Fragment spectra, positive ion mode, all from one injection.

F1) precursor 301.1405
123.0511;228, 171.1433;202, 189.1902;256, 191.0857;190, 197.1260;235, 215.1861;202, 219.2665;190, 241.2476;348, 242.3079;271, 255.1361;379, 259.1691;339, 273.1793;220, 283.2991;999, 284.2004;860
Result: The ion is C16H22NaO4+. Another ion of the same compound would help confirm this. Some main peaks are unassigned, so the spectrum may be mixed. Observed at 758 s.

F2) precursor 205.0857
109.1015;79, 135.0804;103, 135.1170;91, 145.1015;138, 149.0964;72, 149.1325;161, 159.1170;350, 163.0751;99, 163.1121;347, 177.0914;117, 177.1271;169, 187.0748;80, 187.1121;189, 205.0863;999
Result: Best ion formula, uncertain: C12H13O3+. A better scan would help confirm this. Observed at 758 s.

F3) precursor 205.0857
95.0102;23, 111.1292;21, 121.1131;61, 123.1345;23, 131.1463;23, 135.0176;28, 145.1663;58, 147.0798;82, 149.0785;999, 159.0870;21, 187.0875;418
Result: Best ion formula, uncertain: C12H13O3+. A better scan would help confirm this. Some main peaks are unassigned, so the spectrum may be mixed. Observed at 759 s.

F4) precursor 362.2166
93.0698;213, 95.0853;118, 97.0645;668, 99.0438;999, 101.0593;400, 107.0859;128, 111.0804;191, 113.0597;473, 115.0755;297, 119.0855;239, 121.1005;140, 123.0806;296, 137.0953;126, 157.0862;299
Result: C17H32NO7+; most likely C17H28O7 as [M+NH4]+. No structure assigned. Observed at 759 s.
Assigned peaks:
157.0862 C8H13O3+
137.0953 C9H13O+
123.0806 C8H11O+
121.1005 C9H13+
119.0855 C9H11+
115.0755 C6H11O2+
113.0597 C6H9O2+
111.0804 C7H11O+
107.0859 C8H11+
101.0593 C5H9O2+
99.0438 C5H7O2+
97.0645 C6H9O+
95.0853 C7H11+
93.0698 C7H9+

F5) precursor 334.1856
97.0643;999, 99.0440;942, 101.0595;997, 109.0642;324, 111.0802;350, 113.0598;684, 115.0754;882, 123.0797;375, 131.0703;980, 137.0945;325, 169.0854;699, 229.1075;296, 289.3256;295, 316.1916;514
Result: Best ion formula, uncertain: C15H28NO7+. This spectrum alone may not be enough to confirm it. Observed at 760 s.
Assigned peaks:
229.1075 C11H17O5+ loss of C4H11NO2
169.0854 C9H13O3+ loss of C6H15NO4
131.0703 C6H11O3+
123.0797 C8H11O+
115.0754 C6H11O2+
113.0598 C6H9O2+
111.0802 C7H11O+
109.0642 C7H9O+
101.0595 C5H9O2+
99.0440 C5H7O2+
97.0643 C6H9O+

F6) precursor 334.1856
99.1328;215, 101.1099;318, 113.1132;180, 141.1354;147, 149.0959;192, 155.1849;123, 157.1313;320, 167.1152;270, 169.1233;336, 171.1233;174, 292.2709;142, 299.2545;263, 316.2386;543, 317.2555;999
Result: Small ions: 171.1233 C7H15N4O+. Observed at 761 s.

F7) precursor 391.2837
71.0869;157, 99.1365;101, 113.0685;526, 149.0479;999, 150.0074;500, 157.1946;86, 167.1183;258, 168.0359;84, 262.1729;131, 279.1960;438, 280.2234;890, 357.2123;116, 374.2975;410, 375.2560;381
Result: Best ion formula, uncertain: C24H39O4+. A better scan would help confirm this. Some main peaks are unassigned, so the spectrum may be mixed. Observed at 762 s.

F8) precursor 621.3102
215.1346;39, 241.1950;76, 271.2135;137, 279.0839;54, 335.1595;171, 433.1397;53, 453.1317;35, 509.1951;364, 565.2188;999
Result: The ion is C33H51O7P2+. A better scan would help confirm this. Some main peaks are unassigned, so the spectrum may be mixed. Observed at 763 s.

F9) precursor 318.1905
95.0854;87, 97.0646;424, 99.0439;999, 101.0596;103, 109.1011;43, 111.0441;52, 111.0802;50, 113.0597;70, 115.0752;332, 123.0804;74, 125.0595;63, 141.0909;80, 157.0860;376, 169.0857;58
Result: C15H28NO6+; most likely C15H24O6 as [M+NH4]+. No structure assigned. Observed at 765 s.
Assigned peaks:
169.0857 C9H13O3+ loss of C6H15NO3
157.0860 C8H13O3+ loss of C7H15NO3
141.0909 C8H13O2+ loss of C7H15NO4
125.0595 C7H9O2+ loss of C8H19NO4
123.0804 C8H11O+ loss of C7H17NO5
115.0752 C6H11O2+
113.0597 C6H9O2+
111.0802 C7H11O+
111.0441 C6H7O2+
109.1011 C8H13+
101.0596 C5H9O2+
99.0439 C5H7O2+
97.0646 C6H9O+
95.0854 C7H11+
Possible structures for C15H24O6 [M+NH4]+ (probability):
CC=COC1C(C2COC(C)(C)O2)OC2OC(C)(C)OC21, p=0.11
not listed, p=0.89

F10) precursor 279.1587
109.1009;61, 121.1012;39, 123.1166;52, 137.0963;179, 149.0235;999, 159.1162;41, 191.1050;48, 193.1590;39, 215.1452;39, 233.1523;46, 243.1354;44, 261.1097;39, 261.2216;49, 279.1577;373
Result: C16H23O4+; most likely C16H22O4 as [M+H]+. No structure assigned. Likely class: Benzene and substituted derivatives. Observed at 767 s.
Assigned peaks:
279.1577 C16H23O4+ precursor
159.1162 C12H15+ loss of C4H8O4
149.0235 C8H5O3+ loss of C8H18O
137.0963 C9H13O+ loss of C7H10O3
123.1166 C9H15+ loss of C7H8O4
109.1009 C8H13+ loss of C8H10O4
Possible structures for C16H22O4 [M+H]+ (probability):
Dibutyl phthalate, CCCCOC(=O)c1ccccc1C(=O)OCCCC, p=0.09
Diisobutyl phthalate, CC(C)COC(=O)c1ccccc1C(=O)OCC(C)C, p=0.04
Octyl hydrogen phthalate, CCCCCCCCOC(=O)c1ccccc1C(=O)O, p=0.03
not listed, p=0.84

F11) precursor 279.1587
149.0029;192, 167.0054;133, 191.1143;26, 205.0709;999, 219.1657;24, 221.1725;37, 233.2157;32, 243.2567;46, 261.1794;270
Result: The ion is C16H23O4+. A better scan would help confirm this. Some main peaks are unassigned, so the spectrum may be mixed. Observed at 768 s.

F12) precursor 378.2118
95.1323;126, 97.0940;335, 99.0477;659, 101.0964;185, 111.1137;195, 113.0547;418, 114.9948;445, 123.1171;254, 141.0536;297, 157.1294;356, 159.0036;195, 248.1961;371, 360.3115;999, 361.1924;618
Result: Small ions: 123.1171 C9H15+, 101.0964 C6H13O+. Observed at 768 s.

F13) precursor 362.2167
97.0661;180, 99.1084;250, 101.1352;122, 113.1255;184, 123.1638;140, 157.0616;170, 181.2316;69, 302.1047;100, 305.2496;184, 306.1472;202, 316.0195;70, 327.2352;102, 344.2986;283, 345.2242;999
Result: The ion is C17H32NO7+. A better scan would help confirm this. Some main peaks are unassigned, so the spectrum may be mixed. Observed at 769 s.

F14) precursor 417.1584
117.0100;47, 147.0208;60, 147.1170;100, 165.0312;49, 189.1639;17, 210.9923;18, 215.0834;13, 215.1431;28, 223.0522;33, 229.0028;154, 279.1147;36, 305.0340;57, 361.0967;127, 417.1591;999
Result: [M+H]+ of C19H30O6P2; best candidate, uncertain: CC(C)(C)c1ccc(OP2OCC3(COP(O)OC3)CO2)c(C(C)(C)C)c1. Observed at 771 s.
Assigned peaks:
417.1591 C19H31O6P2+ precursor
361.0967 C15H23O6P2+ loss of C4H8
305.0340 C11H15O6P2+ loss of C8H16
279.1147 C15H20O3P+ loss of C4H11O3P
229.0028 C5H11O6P2+ loss of C14H20
223.0522 C11H12O3P+ loss of C8H19O3P
215.1431 C15H19O+
215.0834 C10H16O3P+
210.9923 C5H9O5P2+
189.1639 C14H21+
147.1170 C11H15+
147.0208 C5H8O3P+
Possible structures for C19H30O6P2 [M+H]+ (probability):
CC(C)(C)c1ccc(OP2OCC3(COP(O)OC3)CO2)c(C(C)(C)C)c1, p=0.58
not listed, p=0.42

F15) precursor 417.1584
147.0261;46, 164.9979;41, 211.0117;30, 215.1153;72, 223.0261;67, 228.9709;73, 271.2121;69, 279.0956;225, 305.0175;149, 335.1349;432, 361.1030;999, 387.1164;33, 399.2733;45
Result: Best ion formula, uncertain: C19H31O6P2+. A better scan would help confirm this. Some main peaks are unassigned, so the spectrum may be mixed. Observed at 771 s.

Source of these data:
Sample origin: Homo sapiens
MS platform: LTQ Orbitrap Velos
Study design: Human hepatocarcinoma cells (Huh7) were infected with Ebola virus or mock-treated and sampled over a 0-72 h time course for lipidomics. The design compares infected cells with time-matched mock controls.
This injection: extract: chloroform/methanol lipid phase (MPLEx); time: 72 h; material: hepatocarcinoma cell line cells; treatment: mock infection (no virus); method: lipidomics LC-MS/MS positive mode, LTQ Orbitrap Velos
Project: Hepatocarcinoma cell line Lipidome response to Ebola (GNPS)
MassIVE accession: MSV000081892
